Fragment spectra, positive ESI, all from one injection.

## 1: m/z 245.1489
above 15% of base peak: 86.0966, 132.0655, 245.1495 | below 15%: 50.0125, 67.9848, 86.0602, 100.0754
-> Likely CC(C)CC(N)C(=O)N1CC(O)CC1C(=O)O or a close isomer (C11H20N2O4, [M+H]+). (p = 0.70). Eluted at 0.4 min.
Ranked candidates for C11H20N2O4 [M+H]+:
  CC(C)CC(N)C(=O)N1CC(O)CC1C(=O)O, p=0.70
  isoleucyl-hydroxyproline, CCC(C)C(N)C(=O)N1CC(O)CC1C(=O)O, p=0.13
  none of these, p=0.17
Assigned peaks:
  245.1495: C11H21N2O4+ (precursor)
  132.0655: C5H10NO3+
  100.0754: C5H10NO+
  86.0966: C5H12N+
  86.0602: C4H8NO+

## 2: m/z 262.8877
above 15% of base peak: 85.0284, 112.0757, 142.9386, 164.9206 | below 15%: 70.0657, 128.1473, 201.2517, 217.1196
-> Unassigned. Eluted at 0.4 min.

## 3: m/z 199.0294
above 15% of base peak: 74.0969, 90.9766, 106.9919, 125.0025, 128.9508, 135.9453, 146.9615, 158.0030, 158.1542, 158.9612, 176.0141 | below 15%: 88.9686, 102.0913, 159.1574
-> Probably not a sample metabolite as such: iron adduct ion, FeC7H13NO2+. (p = 0.97). Eluted at 0.7 min.

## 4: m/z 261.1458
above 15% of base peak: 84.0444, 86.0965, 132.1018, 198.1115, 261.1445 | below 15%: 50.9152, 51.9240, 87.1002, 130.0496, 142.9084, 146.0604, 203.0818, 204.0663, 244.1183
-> [M+H]+ of C11H20N2O5; a weak lead is gamma-Glutamylleucine, CC(C)CC(NC(=O)CCC(N)C(=O)O)C(=O)O or something close to it. Likely class: Carboxylic acids and derivatives. (p = 0.56). Eluted at 1.0 min.
Ranked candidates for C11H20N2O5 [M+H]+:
  gamma-Glutamylleucine, CC(C)CC(NC(=O)CCC(N)C(=O)O)C(=O)O, p=0.56
  gamma-Glu-Ile, CCC(C)C(NC(=O)CCC(N)C(=O)O)C(=O)O, p=0.15
  2-[[(4S)-4-amino-4-carboxybutanoyl]amino]hexanoic acid, CCCCC(NC(=O)CCC(N)C(=O)O)C(=O)O, p=0.08
  none of these, p=0.21
Assigned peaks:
  261.1445: C11H21N2O5+ (precursor)
  244.1183: C11H18NO5+
  146.0604: C9H8NO+
  132.1018: C6H14NO2+
  130.0496: C5H8NO3+
  86.0965: C5H12N+
  84.0444: C4H6NO+

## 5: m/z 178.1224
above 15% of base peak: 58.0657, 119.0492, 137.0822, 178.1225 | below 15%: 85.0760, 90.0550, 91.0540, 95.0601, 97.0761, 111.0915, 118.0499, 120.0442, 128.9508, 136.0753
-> The ion is C11H16NO+. Eluted at 1.2 min.

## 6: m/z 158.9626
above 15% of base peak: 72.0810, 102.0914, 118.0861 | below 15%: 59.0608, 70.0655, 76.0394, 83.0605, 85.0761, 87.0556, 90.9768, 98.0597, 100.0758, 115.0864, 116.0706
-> Unknown. Eluted at 1.6 min.

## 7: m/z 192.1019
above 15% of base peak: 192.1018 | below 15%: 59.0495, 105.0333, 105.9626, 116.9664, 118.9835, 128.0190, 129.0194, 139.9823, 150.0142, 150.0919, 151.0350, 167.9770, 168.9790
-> Losses from the precursor: C2H2O to 150.0919. Fragments with one fitting formula: 150.0919 C9H12NO+, 59.0495 C3H7O+. Eluted at 1.8 min.

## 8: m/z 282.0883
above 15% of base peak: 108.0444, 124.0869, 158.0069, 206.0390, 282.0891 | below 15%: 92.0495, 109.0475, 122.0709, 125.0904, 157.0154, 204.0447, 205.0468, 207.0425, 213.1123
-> Fragments with one fitting formula: 124.0869 C6H10N3+, 108.0444 C6H6NO+, 92.0495 C6H6N+. Eluted at 2.0 min.

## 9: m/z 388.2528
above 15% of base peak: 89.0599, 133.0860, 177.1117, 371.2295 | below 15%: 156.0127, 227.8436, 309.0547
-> Likely Octaethylene glycol, OCCOCCOCCOCCOCCOCCOCCOCCO (C16H34O9, [M+NH4]+). (p = 0.90). Eluted at 2.0 min.
Ranked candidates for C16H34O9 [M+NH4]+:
  Octaethylene glycol, OCCOCCOCCOCCOCCOCCOCCOCCO, p=0.90
  none of these, p=0.10
Assigned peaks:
  177.1117: C8H17O4+ (*CCOCCOCCOCCO)
  133.0860: C6H13O3+ (*CCOCCOCCO)
  89.0599: C4H9O2+ (*CCOCCO)

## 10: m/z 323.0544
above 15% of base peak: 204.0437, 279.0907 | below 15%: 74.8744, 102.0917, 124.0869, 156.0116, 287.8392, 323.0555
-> Fragments with one fitting formula: 102.0917 C5H12NO+. Eluted at 2.0 min.

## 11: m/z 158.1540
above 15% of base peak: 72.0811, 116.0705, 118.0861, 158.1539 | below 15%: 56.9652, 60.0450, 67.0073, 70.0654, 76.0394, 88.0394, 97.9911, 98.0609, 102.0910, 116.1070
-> C9H20NO+; most likely C9H19NO as [M+H]+. No structure assigned. (p = 0.71). Eluted at 2.1 min.
Assigned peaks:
  158.1539: C9H20NO+ (precursor)
  102.0910: C5H12NO+
  72.0811: C4H10N+
  70.0654: C4H8N+

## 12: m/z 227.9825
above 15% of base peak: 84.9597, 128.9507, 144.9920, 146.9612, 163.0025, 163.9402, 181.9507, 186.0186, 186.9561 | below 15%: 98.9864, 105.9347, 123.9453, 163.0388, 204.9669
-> Reads as inorganic or metal-containing ion. (p = 0.80). Eluted at 2.1 min.

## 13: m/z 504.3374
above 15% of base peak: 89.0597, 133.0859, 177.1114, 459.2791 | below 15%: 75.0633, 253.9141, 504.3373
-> [M+NH4]+ of C22H46O11; best candidate, uncertain: CCOCCOCCOCCOCCOCCOCCOCCOCCOCCOCCO. Likely class: Organooxygen compounds. (p = 0.63). Eluted at 2.2 min.
Ranked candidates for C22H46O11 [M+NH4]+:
  CCOCCOCCOCCOCCOCCOCCOCCOCCOCCOCCO, p=0.63
  OCCOCCOCCOCCOCCCCOCCOCCOCCOCCOCCO, p=0.03
  none of these, p=0.34
Assigned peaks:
  504.3373: C22H50NO11+ (precursor)
  459.2791: C20H43O11+
  177.1114: C8H17O4+
  133.0859: C6H13O3+
  89.0597: C4H9O2+

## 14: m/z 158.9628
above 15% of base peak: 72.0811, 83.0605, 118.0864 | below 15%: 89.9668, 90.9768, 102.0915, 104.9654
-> No confident match or formula. Eluted at 2.2 min.

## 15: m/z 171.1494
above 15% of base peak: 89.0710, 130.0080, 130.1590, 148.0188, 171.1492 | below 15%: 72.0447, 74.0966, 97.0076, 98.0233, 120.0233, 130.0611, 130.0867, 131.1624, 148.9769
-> The ion is C9H19N2O+. A better scan would help confirm this. Some main peaks are unassigned, so the spectrum may be mixed. Eluted at 2.6 min.

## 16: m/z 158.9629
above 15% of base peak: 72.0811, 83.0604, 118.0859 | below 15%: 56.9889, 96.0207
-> Unassigned. Eluted at 2.7 min.

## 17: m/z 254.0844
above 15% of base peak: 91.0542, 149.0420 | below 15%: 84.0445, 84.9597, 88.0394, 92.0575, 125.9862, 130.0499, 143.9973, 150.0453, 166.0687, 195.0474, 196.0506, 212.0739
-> Likely Benzylmercapturic acid, CC(=O)NC(CSCc1ccccc1)C(=O)O (C12H15NO3S, [M+H]+). Likely class: Carboxylic acids and derivatives. (p = 0.78). Eluted at 2.9 min.
Ranked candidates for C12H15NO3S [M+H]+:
  Benzylmercapturic acid, CC(=O)NC(CSCc1ccccc1)C(=O)O, p=0.78
  none of these, p=0.22
Assigned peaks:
  212.0739: C10H14NO2S+
  195.0474: C10H11O2S+ (*C(CSCc1ccccc1)C(=O)O)
  149.0420: C9H9S+
  130.0499: C5H8NO3+ (*CC(NC(C)=O)C(=O)O)
  91.0542: C7H7+ benzyl/tropylium

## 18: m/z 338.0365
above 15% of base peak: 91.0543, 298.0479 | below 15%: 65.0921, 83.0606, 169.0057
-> Fragments with one fitting formula: 91.0543 C7H7+, 83.0606 C4H7N2+. Possible markers: 91.0543 (benzyl or tropylium). Eluted at 2.9 min.

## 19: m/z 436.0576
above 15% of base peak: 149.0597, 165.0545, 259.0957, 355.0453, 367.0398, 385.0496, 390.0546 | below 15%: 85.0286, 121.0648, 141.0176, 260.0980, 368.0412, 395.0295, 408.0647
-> Tentative formulas, best first: C14H19N3O9PS+ 0.29; C15H19ClN3O8S+ 0.12. Fragments with one fitting formula: 121.0648 C8H9O+, 85.0286 C4H5O2+. Eluted at 3.1 min.

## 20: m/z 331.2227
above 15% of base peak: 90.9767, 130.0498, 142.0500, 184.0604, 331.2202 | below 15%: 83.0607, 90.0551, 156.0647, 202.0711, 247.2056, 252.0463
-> Fragments with one fitting formula: 142.0500 C6H8NO3+, 130.0498 C5H8NO3+, 83.0607 C4H7N2+. Eluted at 3.4 min.

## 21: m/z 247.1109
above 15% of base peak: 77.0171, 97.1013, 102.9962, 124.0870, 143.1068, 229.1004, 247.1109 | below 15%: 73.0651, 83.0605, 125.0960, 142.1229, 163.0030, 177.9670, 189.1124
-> Losses from the precursor: H2O to 229.1004. Fragments with one fitting formula: 143.1068 C8H15O2+, 125.0960 C8H13O+, 97.1013 C7H13+, 83.0605 C4H7N2+, 73.0651 C4H9O+. Eluted at 3.7 min.

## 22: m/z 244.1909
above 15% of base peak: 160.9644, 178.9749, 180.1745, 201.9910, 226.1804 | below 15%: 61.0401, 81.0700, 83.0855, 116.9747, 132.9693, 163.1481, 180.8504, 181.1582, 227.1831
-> C13H26NO3+; most likely C13H25NO3 as [M+H]+. No structure assigned. (p = 0.88). Eluted at 3.7 min.
Assigned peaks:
  226.1804: C13H24NO2+
  181.1582: C12H21O+
  180.1745: C12H22N+
  163.1481: C12H19+
  83.0855: C6H11+
  81.0700: C6H9+

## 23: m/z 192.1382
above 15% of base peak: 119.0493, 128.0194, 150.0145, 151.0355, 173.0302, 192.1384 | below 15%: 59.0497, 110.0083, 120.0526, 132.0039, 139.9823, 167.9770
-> The ion is C12H18NO+. Eluted at 3.8 min.

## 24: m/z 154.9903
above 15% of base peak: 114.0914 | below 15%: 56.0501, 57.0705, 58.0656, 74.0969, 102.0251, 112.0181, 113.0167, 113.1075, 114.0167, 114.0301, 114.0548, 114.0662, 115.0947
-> No confident match or formula. Eluted at 4.3 min.

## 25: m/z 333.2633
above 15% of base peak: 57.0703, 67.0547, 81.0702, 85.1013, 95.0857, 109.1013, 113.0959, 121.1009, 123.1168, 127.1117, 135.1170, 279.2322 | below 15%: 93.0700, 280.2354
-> C18H37O5+; most likely C18H36O5 as [M+H]+. No structure assigned. (p = 0.94). Eluted at 4.4 min.
Ranked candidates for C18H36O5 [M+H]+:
  9,11,12-trihydroxyoctadecanoic acid, CCCCCCC(O)C(O)CC(O)CCCCCCCC(=O)O, p=0.09
  10,11,12-trihydroxyoctadecanoic acid, CCCCCCC(O)C(O)C(O)CCCCCCCCC(=O)O, p=0.06
  9,10,12-trihydroxyoctadecanoic acid, CCCCCCC(O)CC(O)C(O)CCCCCCCC(=O)O, p=0.05
  none of these, p=0.80
Assigned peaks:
  279.2322: C18H31O2+
  135.1170: C10H15+
  127.1117: C8H15O+
  123.1168: C9H15+
  121.1009: C9H13+
  113.0959: C7H13O+
  109.1013: C8H13+
  95.0857: C7H11+
  93.0700: C7H9+
  85.1013: C6H13+
  81.0702: C6H9+
  67.0547: C5H7+
  57.0703: C4H9+

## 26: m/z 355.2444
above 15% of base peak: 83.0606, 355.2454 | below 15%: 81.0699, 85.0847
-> The ion is C18H36NaO5+. This ion alone may not settle the call. Eluted at 4.4 min.

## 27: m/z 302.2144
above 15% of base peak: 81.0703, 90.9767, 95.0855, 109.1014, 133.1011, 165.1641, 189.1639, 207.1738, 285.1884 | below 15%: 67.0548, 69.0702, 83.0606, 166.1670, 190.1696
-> Ion formula probably C16H32NO2S+. A better scan would help confirm this. (p = 0.79). Eluted at 4.4 min.
Assigned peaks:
  285.1884: C16H29O2S+
  207.1738: C14H23O+
  189.1639: C14H21+
  165.1641: C12H21+
  133.1011: C10H13+
  109.1014: C8H13+
  95.0855: C7H11+
  81.0703: C6H9+
  69.0702: C5H9+
  67.0548: C5H7+

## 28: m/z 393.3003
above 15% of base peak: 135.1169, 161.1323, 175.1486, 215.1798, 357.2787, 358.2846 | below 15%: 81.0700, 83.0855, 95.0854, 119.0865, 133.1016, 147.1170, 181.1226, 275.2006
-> Likely Hyodeoxycholic acid, CC(CCC(=O)O)C1CCC2C3CC(O)C4CC(O)CCC4(C)C3CCC12C or a close isomer (C24H40O4, [M+H]+). (p = 0.82). Eluted at 4.9 min.
Ranked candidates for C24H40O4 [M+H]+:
  Hyodeoxycholic acid, CC(CCC(=O)O)C1CCC2C3CC(O)C4CC(O)CCC4(C)C3CCC12C, p=0.44
  CC(CCC(=O)O)C1CCC2C3CCC4CC(O)CCC4(C)C3C(O)CC12C, p=0.08
  Deoxycholic acid, CC(CCC(=O)O)C1CCC2C3CCC4CC(O)CCC4(C)C3CC(O)C12C, p=0.06
  ChenoDeoxyCholic acid, CC(CCC(=O)O)C1CCC2C3C(O)CC4CC(O)CCC4(C)C3CCC12C, p=0.06
  CC(CCC(=O)O)C1CCC2C3CCC4(O)CC(O)CCC4(C)C3CCC12C, p=0.05
  none of these, p=0.31
Assigned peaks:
  357.2787: C24H37O2+
  275.2006: C18H27O2+
  215.1798: C16H23+
  181.1226: C11H17O2+
  175.1486: C13H19+
  161.1323: C12H17+
  147.1170: C11H15+
  135.1169: C10H15+
  133.1016: C10H13+
  119.0865: C9H11+
  95.0854: C7H11+
  83.0855: C6H11+
  81.0700: C6H9+

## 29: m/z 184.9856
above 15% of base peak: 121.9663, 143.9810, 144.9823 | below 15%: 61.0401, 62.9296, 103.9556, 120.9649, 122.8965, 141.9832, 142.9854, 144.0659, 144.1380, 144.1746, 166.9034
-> Reads as inorganic or metal-containing ion. (p = 0.80). Eluted at 5.1 min.

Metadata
Organism: Rattus norvegicus
Instrument: Q Exactive
Preparation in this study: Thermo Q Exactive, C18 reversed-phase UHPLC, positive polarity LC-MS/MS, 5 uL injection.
Material: plasma
Method: C18 RP-UHPLC, Q Exactive, positive mode
